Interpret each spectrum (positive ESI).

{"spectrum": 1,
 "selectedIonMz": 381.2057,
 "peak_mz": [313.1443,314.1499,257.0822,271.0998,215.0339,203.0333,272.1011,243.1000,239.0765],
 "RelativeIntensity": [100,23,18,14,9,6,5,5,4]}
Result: Best ion formula, uncertain: C22H30NaO4+. A better scan would help confirm this. Retention 691 s.

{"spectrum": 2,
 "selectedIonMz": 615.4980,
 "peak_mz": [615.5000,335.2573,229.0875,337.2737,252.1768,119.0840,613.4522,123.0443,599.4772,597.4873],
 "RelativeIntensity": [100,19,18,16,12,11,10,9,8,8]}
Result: Likely formula C39H66O5 ([M+H]+, ion C39H67O5+). Retention 693 s.

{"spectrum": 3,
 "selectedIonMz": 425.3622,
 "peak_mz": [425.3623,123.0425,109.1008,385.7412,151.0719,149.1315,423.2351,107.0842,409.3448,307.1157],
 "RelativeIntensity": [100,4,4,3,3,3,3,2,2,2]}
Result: Best ion formula, uncertain: C26H49O4+. A better scan would help confirm this. Retention 693 s.

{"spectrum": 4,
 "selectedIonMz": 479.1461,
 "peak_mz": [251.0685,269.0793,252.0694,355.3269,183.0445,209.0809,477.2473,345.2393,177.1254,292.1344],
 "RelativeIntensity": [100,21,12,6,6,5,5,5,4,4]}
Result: Best ion formula, uncertain: C28H24NaO6+. A better scan would help confirm this. Retention 695 s.
Peak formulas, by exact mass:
- 183.0445 = C12H7O2+
- 209.0809 = C11H13O4+
- 251.0685 = C14H12NaO3+
- 269.0793 = C14H14NaO4+

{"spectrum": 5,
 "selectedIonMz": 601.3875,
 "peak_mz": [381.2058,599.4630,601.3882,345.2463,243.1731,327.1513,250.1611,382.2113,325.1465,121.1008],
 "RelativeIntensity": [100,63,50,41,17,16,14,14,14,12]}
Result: Best ion formula, uncertain: C37H54NaO5+. Retention 697 s.

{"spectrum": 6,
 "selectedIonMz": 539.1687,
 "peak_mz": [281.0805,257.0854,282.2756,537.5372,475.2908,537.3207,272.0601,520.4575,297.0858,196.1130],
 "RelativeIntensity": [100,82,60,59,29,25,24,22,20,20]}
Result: Best ion formula, uncertain: C30H28NaO8+. A better scan would help confirm this. Much of the strong signal is not assigned to this ion. Retention 698 s.

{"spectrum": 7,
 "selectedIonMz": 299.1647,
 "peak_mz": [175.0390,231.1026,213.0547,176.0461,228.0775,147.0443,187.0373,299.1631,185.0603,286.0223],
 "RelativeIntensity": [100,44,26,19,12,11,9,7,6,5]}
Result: Likely formula C19H22O3 ([M+H]+, ion C19H23O3+). Retention 698 s.
Ranked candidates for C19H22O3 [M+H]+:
- 11% 8-(3',3'-dimethylallyl)-7-(3',3'-dimethylallyloxy)coumarin, CC(C)=CCOc1ccc2ccc(=O)oc2c1CC=C(C)C
- 5% 7-(3-methylbut-2-enoxy)-6-(3-methylbut-2-enyl)chromen-2-one, CC(C)=CCOc1cc2oc(=O)ccc2cc1CC=C(C)C
- 84% none of these
Peak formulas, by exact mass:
- 147.0443 = C9H7O2+
- 175.0390 = C10H7O3+
- 176.0461 = C10H8O3+•
- 185.0603 = C12H9O2+
- 213.0547 = C13H9O3+
- 228.0775 = C14H12O3+•
- 231.1026 = C14H15O3+
- 299.1631 = C19H23O3+ (precursor)

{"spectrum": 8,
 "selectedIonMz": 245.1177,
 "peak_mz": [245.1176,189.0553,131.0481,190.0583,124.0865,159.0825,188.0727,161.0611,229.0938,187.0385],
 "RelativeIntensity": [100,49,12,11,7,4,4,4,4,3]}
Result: Tentatively Osthole, COc1ccc2ccc(=O)oc2c1CC=C(C)C or a related isomer (C15H16O3, [M+H]+). Class: Coumarins and derivatives. Retention 698 s.
Ranked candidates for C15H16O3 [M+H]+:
- 34% Osthole, COc1ccc2ccc(=O)oc2c1CC=C(C)C
- 7% 7-methoxy-8-pent-2-enylchromen-2-one, CCC=CCc1c(OC)ccc2ccc(=O)oc12
- 59% none of these
Peak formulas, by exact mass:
- 187.0385 = C11H7O3+
- 189.0553 = C11H9O3+
- 245.1176 = C15H17O3+ (precursor)

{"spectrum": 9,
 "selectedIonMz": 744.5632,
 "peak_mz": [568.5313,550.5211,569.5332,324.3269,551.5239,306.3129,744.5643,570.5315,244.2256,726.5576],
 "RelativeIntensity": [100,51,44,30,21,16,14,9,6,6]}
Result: Likely formula C41H77NO10 ([M+H]+, ion C41H78NO10+). Class: Sphingolipids. Retention 699 s.
Ranked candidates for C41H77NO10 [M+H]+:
- 30% CCCCCCCCCCCCC(O)C(=O)NC(COC1OC(C(=O)O)C(O)C(O)C1O)C(O)CCCCCCCCCC1CC1CCCCCC
- 4% CCCCCCCCCCCCC(O)C(=O)NC(COC1OC(C(=O)O)C(O)C(O)C1O)C(O)CCCCCCCCCC1(CCCCCC)CC1
- 66% none of these
Peak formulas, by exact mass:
- 324.3269 = C21H42NO+
- 550.5211 = C35H68NO3+
- 568.5313 = C35H70NO4+
- 744.5643 = C41H78NO10+ (precursor)

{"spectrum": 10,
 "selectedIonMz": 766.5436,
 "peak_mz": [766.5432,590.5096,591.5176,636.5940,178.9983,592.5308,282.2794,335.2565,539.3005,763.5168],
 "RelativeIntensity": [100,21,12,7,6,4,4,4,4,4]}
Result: The ion is C41H77NNaO10+. Another ion of the same compound would help confirm this. Retention 701 s.

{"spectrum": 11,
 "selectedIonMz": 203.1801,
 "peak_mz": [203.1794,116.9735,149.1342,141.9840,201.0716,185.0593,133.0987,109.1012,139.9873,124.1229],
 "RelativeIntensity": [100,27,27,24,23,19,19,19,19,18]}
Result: The ion is C15H23+. A better scan would help confirm this. Much of the strong signal is not assigned to this ion. Retention 701 s.

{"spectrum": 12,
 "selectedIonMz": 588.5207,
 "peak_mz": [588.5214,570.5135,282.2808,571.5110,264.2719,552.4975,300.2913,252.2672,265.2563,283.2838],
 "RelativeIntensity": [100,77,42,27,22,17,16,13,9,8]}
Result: Best ion formula, uncertain: C34H70NO6+. A better scan would help confirm this. Retention 705 s.

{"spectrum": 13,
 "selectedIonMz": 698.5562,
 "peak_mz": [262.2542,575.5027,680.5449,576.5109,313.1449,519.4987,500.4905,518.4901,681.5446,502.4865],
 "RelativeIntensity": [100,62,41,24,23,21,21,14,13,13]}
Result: Likely formula C40H75NO8 ([M+H]+, ion C40H76NO8+). Retention 707 s.
Peak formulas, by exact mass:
- 262.2542 = C18H32N+
- 313.1449 = C19H21O4+
- 575.5027 = C37H67O4+
- 576.5109 = C37H68O4+•
- 680.5449 = C40H74NO7+

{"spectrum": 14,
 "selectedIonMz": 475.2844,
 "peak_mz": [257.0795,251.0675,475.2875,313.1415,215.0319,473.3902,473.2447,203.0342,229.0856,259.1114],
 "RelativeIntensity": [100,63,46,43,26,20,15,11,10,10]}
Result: Formula: undetermined. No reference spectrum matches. Retention 710 s.

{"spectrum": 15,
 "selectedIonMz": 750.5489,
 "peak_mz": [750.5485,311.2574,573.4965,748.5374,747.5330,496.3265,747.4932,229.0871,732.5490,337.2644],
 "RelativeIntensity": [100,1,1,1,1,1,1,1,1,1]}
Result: Best ion formula, uncertain: C41H77NNaO9+. Another ion of the same compound would help confirm this. Retention 710 s.
Peak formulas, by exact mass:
- 229.0871 = C14H13O3+
- 750.5485 = C41H77NNaO9+ (precursor)

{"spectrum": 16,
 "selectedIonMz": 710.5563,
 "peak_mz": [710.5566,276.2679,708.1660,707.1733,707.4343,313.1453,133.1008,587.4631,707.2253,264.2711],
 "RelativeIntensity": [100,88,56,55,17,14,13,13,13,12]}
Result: Best ion formula, uncertain: C41H76NO8+. Retention 711 s.

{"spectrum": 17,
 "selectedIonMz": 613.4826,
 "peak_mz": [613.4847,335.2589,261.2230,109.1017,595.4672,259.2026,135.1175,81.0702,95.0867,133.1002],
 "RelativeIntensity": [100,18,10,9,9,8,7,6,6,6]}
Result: The ion is C39H65O5+. A better scan would help confirm this. Retention 713 s.

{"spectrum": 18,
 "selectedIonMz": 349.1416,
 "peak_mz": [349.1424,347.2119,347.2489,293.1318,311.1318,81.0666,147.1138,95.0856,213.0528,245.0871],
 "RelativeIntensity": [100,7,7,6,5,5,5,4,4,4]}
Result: The ion is C20H22NaO4+. Another ion of the same compound would help confirm this. Retention 714 s.

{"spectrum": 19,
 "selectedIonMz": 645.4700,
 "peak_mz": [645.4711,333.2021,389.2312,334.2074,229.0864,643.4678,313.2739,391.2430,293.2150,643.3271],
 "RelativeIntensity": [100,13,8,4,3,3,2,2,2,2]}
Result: Best ion formula, uncertain: C37H66NaO7+. A better scan would help confirm this. Retention 715 s.

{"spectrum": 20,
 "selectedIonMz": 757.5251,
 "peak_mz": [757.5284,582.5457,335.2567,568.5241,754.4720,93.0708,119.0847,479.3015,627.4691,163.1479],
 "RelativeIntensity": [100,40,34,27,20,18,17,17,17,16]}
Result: Best ion formula, uncertain: C45H73O9+. A better scan would help confirm this. Retention 716 s.

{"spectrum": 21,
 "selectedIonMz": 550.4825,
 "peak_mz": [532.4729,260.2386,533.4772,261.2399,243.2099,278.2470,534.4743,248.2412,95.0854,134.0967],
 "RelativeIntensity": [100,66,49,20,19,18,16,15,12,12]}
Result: Likely formula C34H63NO4 ([M+H]+, ion C34H64NO4+). Class: Fatty Acyls. Retention 719 s.
Peak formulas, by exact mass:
- 95.0854 = C7H11+
- 134.0967 = C9H12N+
- 260.2386 = C18H30N+
- 532.4729 = C34H62NO3+

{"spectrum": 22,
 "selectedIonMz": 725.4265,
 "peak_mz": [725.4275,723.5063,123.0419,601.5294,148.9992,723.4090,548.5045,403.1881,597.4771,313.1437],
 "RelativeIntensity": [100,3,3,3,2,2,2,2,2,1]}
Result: Best ion formula, uncertain: C42H61O10+. A better scan would help confirm this. Retention 720 s.

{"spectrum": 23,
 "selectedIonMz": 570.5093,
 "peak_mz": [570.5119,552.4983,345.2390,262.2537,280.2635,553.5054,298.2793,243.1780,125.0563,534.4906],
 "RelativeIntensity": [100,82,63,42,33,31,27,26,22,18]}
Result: A weak lead: Cer 34:1;O4, C34H67NO5, [M+H]+. Retention 724 s.
Peak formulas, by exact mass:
- 262.2537 = C18H32N+
- 280.2635 = C18H34NO+
- 534.4906 = C34H64NO3+
- 552.4983 = C34H66NO4+
- 570.5119 = C34H68NO5+ (precursor)

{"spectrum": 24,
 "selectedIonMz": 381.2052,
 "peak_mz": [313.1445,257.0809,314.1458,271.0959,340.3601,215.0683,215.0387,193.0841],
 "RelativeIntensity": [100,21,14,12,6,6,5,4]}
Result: Best ion formula, uncertain: C22H30NaO4+. A better scan would help confirm this. Retention 725 s.

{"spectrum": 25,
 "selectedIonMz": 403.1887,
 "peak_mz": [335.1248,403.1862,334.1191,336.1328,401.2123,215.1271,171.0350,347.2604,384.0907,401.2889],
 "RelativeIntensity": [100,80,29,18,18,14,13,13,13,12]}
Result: Best ion formula, uncertain: C24H28NaO4+. Retention 725 s.
Peak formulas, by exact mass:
- 215.1271 = C11H19O4+
- 334.1191 = C19H19NaO4+•
- 335.1248 = C19H20NaO4+
- 336.1328 = C19H21NaO4+•
- 403.1862 = C24H28NaO4+ (precursor)

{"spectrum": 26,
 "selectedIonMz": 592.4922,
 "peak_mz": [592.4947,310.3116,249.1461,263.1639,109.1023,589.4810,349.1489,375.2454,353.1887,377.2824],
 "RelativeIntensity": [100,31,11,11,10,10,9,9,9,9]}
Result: Best ion formula, uncertain: C34H67NNaO5+. Another ion of the same compound would help confirm this. Retention 727 s.

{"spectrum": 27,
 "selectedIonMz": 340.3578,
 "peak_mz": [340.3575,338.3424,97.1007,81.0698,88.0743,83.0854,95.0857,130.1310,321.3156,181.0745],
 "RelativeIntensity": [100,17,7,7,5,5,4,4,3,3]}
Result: Best ion formula, uncertain: C22H46NO+. Retention 727 s.

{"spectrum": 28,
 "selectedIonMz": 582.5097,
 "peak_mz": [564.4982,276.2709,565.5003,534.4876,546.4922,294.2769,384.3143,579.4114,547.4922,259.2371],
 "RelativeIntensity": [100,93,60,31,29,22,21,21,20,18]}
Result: The ion is C35H68NO5+. A better scan would help confirm this. Retention 728 s.

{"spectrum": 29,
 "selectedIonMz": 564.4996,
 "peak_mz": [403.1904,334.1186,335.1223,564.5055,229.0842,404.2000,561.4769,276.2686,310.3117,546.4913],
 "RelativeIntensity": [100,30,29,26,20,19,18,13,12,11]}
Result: Best ion formula, uncertain: C35H66NO4+. Retention 729 s.

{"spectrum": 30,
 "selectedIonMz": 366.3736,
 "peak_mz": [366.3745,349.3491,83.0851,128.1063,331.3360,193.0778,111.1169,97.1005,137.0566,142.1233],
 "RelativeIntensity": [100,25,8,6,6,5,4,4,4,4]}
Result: The ion is C24H48NO+. Retention 729 s.

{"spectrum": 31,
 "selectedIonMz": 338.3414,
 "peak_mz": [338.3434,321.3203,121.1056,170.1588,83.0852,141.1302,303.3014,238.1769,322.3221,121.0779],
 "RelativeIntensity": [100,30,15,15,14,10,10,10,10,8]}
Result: The ion is C22H44NO+. A better scan would help confirm this. Retention 732 s.

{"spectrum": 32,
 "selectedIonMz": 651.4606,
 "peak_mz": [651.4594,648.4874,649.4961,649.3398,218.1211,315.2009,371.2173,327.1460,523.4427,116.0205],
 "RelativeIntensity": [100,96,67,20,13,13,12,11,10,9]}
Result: Best ion formula, uncertain: C39H64NaO6+. Another ion of the same compound would help confirm this. Much of the strong signal is not assigned to this ion. Retention 733 s.

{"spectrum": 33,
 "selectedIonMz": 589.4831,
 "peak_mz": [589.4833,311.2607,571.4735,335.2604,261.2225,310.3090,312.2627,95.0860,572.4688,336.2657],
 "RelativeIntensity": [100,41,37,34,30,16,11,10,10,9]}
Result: The ion is C37H65O5+. A better scan would help confirm this. Retention 734 s.

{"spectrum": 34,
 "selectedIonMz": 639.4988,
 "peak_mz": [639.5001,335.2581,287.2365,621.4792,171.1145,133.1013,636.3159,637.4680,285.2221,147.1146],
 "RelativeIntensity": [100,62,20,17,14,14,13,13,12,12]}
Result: Likely formula C41H66O5 ([M+H]+, ion C41H67O5+). Retention 735 s.

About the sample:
Organism or sample type: Citrus sinensis
MS platform: maXis 4G
Study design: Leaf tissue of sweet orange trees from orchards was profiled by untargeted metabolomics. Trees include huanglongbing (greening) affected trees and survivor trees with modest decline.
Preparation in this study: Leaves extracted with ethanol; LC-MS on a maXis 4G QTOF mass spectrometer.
Method: maXis 4G LC-MS
Material: leaf
Extract: ethanol
Data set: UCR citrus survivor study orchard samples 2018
